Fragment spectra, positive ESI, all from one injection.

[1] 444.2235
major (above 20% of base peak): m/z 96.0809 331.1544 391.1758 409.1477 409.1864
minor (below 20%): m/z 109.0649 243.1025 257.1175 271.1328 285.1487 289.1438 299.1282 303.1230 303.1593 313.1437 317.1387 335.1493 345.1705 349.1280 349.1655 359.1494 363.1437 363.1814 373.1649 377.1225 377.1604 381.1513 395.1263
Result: Best ion formula, uncertain: C21H34NO9+. (p = 0.84). Retention 368 s.

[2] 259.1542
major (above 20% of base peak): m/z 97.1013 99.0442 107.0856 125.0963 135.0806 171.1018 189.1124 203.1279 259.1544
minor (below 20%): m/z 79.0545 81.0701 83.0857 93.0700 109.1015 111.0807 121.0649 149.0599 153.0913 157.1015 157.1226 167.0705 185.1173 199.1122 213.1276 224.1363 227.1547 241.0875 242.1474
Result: Main product ions: 203.1279 C10H19O4+, 125.0963 C8H13O+, 99.0442 C5H7O2+, 97.1013 C7H13+. Ion C13H23O5+, likely [M+H]+ of C13H22O5; structure open. (p = 0.70). Retention 378 s.
Possible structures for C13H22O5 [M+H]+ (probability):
  O=C(O)CCCCCCCC(=O)OCC=CCO (in silico) (6%)
  10-(oxiran-2-ylmethoxy)-10-oxodecanoic acid, O=C(O)CCCCCCCCC(=O)OCC1CO1 (5%)
  none of these (89%)

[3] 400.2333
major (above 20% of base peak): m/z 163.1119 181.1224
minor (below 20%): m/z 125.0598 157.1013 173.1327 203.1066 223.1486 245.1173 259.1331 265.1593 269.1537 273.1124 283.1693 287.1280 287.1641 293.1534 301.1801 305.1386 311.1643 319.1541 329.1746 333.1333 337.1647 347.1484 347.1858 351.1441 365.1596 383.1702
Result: Best ion formula, uncertain: C20H34NO7+. Another ion of the same compound would help confirm this. (p = 0.88). Retention 379 s.

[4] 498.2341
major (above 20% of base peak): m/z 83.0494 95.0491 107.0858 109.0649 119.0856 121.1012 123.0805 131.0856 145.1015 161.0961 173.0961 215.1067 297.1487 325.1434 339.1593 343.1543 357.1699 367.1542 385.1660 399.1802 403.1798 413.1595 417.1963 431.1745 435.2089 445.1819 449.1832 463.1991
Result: Ion formula C24H36NO10+; adduct and structure open. (p = 1.00). Retention 380 s.

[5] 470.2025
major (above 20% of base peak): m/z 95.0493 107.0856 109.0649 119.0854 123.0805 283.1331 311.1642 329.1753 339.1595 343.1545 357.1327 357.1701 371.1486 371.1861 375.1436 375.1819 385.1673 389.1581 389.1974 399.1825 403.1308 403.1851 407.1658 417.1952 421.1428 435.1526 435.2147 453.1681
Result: Ion formula C22H32NO10+; adduct and structure open. (p = 0.99). Retention 385 s.

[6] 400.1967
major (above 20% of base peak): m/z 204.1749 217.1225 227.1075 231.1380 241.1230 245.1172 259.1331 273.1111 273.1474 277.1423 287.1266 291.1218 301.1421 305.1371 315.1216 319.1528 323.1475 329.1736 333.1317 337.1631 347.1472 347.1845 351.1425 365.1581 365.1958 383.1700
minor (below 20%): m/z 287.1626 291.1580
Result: Ion formula C19H30NO8+; adduct and structure open. Retention 388 s.

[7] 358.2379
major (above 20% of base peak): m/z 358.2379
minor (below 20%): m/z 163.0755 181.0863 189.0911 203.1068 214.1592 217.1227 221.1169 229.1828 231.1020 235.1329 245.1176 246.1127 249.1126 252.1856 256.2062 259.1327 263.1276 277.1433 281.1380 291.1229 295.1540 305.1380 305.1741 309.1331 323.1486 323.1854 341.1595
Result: Main product ions: 256.2062 C18H26N+, 246.1127 C14H16NO3+, 214.1592 C15H20N+. Best ion formula, uncertain: C22H32NO3+. (p = 0.64). Retention 393 s.

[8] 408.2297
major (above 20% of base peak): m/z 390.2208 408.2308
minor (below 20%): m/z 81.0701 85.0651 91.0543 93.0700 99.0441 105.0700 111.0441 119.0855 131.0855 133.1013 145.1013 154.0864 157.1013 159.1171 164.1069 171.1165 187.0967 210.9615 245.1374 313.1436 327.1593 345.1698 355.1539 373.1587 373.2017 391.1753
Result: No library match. Tentative formulas, best first: C22H35NO4P+, score 0.30. Fragments with one fitting formula: 111.0441 C6H7O2+, 99.0441 C5H7O2+, 91.0543 C7H7+. Retention 399 s.

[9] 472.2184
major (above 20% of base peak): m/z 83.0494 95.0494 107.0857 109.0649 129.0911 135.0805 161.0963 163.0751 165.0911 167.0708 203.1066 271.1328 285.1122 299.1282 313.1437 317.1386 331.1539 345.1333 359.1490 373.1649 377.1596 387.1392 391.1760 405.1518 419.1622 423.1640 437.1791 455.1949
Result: Ion formula C22H34NO10+; adduct and structure open. (p = 1.00). Retention 399 s.

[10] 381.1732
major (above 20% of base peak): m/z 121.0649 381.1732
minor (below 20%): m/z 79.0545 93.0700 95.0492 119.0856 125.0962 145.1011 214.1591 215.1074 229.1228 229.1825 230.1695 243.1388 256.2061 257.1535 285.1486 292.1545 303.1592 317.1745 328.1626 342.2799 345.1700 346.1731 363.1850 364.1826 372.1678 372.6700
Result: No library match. No formula scored well. Fragments with one fitting formula: 121.0649 C8H9O+, 95.0492 C6H7O+, 93.0700 C7H9+. Retention 399 s.

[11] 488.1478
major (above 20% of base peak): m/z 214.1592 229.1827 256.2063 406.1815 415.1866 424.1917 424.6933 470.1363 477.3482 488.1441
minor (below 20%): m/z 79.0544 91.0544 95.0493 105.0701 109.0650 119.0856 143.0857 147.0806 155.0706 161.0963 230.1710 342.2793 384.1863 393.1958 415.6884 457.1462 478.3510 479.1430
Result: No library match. No formula scored well. Mass differences fit H2O to 470.1363. Fragments with one fitting formula: 105.0701 C8H9+, 95.0493 C6H7O+, 91.0544 C7H7+. Retention 401 s.

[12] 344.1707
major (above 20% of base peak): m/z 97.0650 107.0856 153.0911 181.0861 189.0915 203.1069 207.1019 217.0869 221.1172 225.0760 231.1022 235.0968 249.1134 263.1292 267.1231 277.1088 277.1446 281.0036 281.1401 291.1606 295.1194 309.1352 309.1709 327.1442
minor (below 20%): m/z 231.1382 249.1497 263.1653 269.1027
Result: Ion C16H26NO7+, likely [M+NH4]+ of C16H22O7; structure open. (p = 0.99). Retention 410 s.

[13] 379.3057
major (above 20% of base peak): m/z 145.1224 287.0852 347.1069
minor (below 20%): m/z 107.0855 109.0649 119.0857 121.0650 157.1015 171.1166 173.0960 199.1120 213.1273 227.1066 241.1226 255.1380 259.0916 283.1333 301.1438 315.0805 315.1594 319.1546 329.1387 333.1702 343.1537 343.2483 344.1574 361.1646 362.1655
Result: Best ion formula, uncertain: C20H43O6+. This spectrum alone may not be enough to confirm it. Much of the strong signal is not assigned to this ion. Retention 420 s.

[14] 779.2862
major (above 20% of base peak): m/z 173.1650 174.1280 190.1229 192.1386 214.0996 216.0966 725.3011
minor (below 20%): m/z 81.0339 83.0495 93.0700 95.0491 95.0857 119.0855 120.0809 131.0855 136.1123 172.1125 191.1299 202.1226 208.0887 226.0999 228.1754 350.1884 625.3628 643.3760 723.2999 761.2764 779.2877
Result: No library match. No formula scored well. Mass differences fit H2O to 761.2764. Fragments with one fitting formula: 174.1280 C12H16N+, 173.1650 C9H21N2O+, 93.0700 C7H9+. Retention 424 s.

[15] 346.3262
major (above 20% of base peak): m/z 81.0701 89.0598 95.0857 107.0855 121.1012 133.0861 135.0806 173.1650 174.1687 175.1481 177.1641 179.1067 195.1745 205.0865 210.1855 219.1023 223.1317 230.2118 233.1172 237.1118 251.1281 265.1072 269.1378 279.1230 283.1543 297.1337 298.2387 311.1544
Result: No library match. No formula scored well. Fragments with one fitting formula: 135.0806 C9H11O+, 107.0855 C8H11+, 95.0857 C7H11+. Retention 426 s.

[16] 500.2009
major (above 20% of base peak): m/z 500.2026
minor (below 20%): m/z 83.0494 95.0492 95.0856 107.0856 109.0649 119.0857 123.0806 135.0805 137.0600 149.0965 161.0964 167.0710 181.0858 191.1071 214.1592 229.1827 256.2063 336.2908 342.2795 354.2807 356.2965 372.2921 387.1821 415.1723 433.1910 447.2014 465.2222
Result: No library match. No formula scored well. Fragments with one fitting formula: 135.0805 C9H11O+, 123.0806 C8H11O+, 109.0649 C7H9O+. Retention 427 s.

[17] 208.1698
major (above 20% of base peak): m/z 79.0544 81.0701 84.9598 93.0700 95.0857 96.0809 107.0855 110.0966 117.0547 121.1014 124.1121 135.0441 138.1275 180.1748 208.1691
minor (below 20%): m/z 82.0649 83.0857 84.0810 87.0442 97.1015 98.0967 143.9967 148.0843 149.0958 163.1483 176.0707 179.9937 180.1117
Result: Best ion formula, uncertain: C13H22NO+. (p = 0.58). Retention 434 s.

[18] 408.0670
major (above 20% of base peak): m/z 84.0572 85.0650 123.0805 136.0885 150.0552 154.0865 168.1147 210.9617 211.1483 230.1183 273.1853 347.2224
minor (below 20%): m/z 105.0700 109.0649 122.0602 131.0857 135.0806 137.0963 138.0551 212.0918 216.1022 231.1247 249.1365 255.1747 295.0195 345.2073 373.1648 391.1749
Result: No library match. No formula scored well. Fragments with one fitting formula: 154.0865 C8H12NO2+, 123.0805 C8H11O+, 85.0650 C5H9O+. Retention 434 s.

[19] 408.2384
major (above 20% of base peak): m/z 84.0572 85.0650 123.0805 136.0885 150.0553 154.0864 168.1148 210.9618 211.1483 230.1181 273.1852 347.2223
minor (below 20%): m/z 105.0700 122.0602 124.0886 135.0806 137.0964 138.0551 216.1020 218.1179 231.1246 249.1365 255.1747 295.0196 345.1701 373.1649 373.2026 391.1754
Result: Ion formula C22H34NO6+; adduct and structure open. (p = 0.95). Retention 436 s.

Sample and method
Source given for the study: Ocean Environmental Samples
Instrument: Q Exactive
Method: Q Exactive LC-MS
Title: 220420 PlumesBlooms EnvMetabOrbi
MassIVE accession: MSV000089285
